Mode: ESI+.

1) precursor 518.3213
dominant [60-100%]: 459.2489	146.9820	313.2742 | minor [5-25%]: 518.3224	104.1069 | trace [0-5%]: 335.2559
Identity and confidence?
A weak lead: LPC 16:0, C24H50NO7P, [M+Na]+. (p = 0.64). Elutes at 439 s.
Peak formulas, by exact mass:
  m/z 518.3224 precursor
  m/z 459.2489 C21H41NaO7P+
  m/z 313.2742 C19H37O3+
  m/z 146.9820 C2H5NaO4P+
  m/z 104.1069 C5H14NO+

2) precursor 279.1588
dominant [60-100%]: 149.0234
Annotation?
[M+H]+ of C16H22O4; a weak lead is Dibutyl phthalate, CCCCOC(=O)c1ccccc1C(=O)OCCCC or something close to it. Likely class: Benzene and substituted derivatives. (p = 0.52). Elutes at 444 s.
Structure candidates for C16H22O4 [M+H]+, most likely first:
  Dibutyl phthalate, CCCCOC(=O)c1ccccc1C(=O)OCCCC, p=52%
  Diisobutyl phthalate, CC(C)COC(=O)c1ccccc1C(=O)OCC(C)C, p=7%
  MEHP, CCCCC(CC)COC(=O)c1ccccc1C(=O)O, p=5%
  something else, p=36%
Peak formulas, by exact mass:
  m/z 149.0234 C8H5O3+

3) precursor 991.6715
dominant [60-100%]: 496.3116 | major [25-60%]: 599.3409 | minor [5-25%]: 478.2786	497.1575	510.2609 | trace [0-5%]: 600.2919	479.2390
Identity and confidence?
Composition C48H101N2O14P2+; not identified further. This scan alone may not settle the call. (p = 0.96). Elutes at 446 s.
Peak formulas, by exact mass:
  m/z 600.2919 C22H52NO13P2+

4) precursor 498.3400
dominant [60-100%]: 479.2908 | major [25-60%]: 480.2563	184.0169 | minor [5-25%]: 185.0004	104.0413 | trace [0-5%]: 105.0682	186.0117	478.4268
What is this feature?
Tentative composition C27H48NO7+. This scan alone may not settle the call. Much of the strong signal is not assigned to this ion. Elutes at 448 s.

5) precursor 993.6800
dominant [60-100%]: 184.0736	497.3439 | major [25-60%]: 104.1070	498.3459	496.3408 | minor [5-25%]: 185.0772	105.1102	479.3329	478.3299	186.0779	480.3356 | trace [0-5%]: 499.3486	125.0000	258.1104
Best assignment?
Tentative composition C48H101N2O14P2+. What was isolated is the M+2 isotope of that ion. (p = 0.62). Elutes at 448 s.

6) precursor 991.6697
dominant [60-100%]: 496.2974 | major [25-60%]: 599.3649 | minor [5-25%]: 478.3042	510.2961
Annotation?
Composition C48H101N2O14P2+; not identified further. This scan alone may not settle the call. (p = 0.96). Elutes at 455 s.
Peak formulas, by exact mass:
  m/z 496.2974 C30H43NO3P+

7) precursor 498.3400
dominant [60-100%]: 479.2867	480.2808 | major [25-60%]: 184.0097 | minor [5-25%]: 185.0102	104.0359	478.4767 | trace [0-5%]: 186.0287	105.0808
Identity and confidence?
Tentative composition C27H48NO7+. This scan alone may not settle the call. Much of the strong signal is not assigned to this ion. Elutes at 456 s.

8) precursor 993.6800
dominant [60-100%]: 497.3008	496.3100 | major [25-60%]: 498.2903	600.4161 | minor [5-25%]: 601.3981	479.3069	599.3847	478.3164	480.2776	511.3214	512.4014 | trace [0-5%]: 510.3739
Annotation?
Tentative composition C48H101N2O14P2+. What was isolated is the M+2 isotope of that ion. (p = 0.53). Elutes at 457 s.

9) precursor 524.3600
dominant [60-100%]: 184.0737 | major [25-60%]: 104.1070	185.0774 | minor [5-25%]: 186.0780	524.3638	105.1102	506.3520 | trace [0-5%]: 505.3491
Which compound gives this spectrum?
Tentative composition C26H53NO7P+. What was isolated is the M+2 isotope of that ion. (p = 0.81). Elutes at 461 s.

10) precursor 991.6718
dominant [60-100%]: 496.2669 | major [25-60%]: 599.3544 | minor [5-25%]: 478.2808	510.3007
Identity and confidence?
Composition C48H101N2O14P2+; not identified further. This scan alone may not settle the call. (p = 0.93). Elutes at 464 s.
Peak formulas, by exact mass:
  m/z 599.3544 C28H56O11P+
  m/z 510.3007 C34H40NO3+
  m/z 496.2669 C22H43NO9P+

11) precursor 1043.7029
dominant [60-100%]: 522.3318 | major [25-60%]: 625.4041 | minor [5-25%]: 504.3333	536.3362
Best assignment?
Composition C52H105N2O14P2+; not identified further. This scan alone may not settle the call. Much of the strong signal is not assigned to this ion. Elutes at 464 s.

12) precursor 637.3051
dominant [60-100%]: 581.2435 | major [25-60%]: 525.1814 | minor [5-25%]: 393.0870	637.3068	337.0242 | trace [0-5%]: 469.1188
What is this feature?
Tentative composition C33H51O8P2+. This ion alone may not settle the call. (p = 0.63). Elutes at 466 s.
Peak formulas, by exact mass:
  m/z 637.3068 precursor
  m/z 581.2435 C29H43O8P2+
  m/z 525.1814 C25H35O8P2+
  m/z 469.1188 C21H27O8P2+
  m/z 393.0870 C15H23O8P2+
  m/z 337.0242 C11H15O8P2+

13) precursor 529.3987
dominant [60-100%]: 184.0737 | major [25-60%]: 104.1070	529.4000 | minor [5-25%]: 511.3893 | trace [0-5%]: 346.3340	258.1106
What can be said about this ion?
Ranked ion formulas (unconfirmed): C32H53N2O4+ (89% of fragment height). Top candidate: [M+H]+ of C32H52N2O4. Under C32H53N2O4+: fragments: 511.3893 C32H51N2O3+, 104.1070 C5H14NO+. Neutral losses: H2O to 511.3893. Elutes at 468 s.

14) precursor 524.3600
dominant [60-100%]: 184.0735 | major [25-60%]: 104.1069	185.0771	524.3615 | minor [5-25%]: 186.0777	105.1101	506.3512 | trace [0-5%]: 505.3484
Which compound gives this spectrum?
Tentative composition C26H53NO7P+. What was isolated is the M+2 isotope of that ion. (p = 0.84). Elutes at 471 s.

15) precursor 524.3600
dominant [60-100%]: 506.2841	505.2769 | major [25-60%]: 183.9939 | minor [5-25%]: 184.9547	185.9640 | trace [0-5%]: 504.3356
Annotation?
Tentative composition C26H53NO7P+. What was isolated is the M+2 isotope of that ion. Elutes at 471 s.

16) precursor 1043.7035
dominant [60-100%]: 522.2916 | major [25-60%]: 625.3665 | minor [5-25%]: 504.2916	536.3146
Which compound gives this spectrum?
Tentative composition C52H105N2O14P2+. This scan alone may not settle the call. Much of the strong signal is not assigned to this ion. Elutes at 473 s.

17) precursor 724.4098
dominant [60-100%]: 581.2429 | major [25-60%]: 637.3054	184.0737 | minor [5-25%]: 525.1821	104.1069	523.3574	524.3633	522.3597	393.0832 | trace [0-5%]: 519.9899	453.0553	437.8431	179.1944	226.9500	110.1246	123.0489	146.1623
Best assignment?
Ranked ion formulas (unconfirmed): C38H64NO8P2+ (80% of fragment height). Low-mass fragments fit 104.1069 C5H14NO+. Elutes at 474 s.

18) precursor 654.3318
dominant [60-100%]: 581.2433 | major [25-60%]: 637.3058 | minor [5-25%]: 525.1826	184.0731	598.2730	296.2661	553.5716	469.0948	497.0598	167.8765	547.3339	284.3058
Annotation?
Tentative composition C33H54NO8P2+. (p = 0.58). Elutes at 477 s.
Structure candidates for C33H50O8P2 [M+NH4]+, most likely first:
  CC(C)(C)c1ccc(OP2(=O)OCC3(CO2)COP(=O)(Oc2ccc(C(C)(C)C)cc2C(C)(C)C)OC3)c(C(C)(C)C)c1, p=33%
  something else, p=67%
Peak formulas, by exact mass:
  m/z 637.3058 C33H51O8P2+
  m/z 581.2433 C29H43O8P2+
  m/z 184.0731 C5H15NO4P+

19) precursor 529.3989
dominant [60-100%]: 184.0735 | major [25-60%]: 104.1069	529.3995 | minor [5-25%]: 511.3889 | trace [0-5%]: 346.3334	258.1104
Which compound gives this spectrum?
Ranked ion formulas (unconfirmed): C32H53N2O4+ (89% of fragment height); C25H58N2O7P+ (96% of fragment height). Top candidate: [M+H]+ of C32H52N2O4. Under C32H53N2O4+: main product ions: 511.3889 C32H51N2O3+, 104.1069 C5H14NO+. Neutral losses: H2O to 511.3889. Elutes at 478 s.

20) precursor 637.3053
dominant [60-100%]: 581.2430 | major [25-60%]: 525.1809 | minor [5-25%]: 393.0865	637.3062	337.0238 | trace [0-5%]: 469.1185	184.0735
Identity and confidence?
Tentative composition C33H51O8P2+. This ion alone may not settle the call. (p = 0.71). Elutes at 486 s.
Peak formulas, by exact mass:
  m/z 637.3062 precursor
  m/z 581.2430 C29H43O8P2+
  m/z 525.1809 C25H35O8P2+
  m/z 393.0865 C15H23O8P2+
  m/z 337.0238 C11H15O8P2+

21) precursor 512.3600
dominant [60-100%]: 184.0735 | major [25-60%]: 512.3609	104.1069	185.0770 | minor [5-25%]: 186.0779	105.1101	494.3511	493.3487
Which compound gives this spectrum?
Neutral losses: H2O to 494.3511. Low-mass fragments fit 104.1069 C5H14NO+. Often a marker: 104.1069 (choline); isomers are possible. Elutes at 498 s.

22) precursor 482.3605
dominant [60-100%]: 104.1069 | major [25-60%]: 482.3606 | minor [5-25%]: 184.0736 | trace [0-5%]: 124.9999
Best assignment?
Likely the lipid LPC O-16:0 (C24H52NO6P, [M+H]+). (p = 0.84). Elutes at 503 s.
Peak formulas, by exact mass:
  m/z 482.3606 precursor
  m/z 184.0736 C5H15NO4P+
  m/z 104.1069 C5H14NO+

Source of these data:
Source: Homo sapiens
MS platform: LTQ Velos ETD
Material: blood plasma
Method: LC-MS/MS lipidomics positive mode
Clinical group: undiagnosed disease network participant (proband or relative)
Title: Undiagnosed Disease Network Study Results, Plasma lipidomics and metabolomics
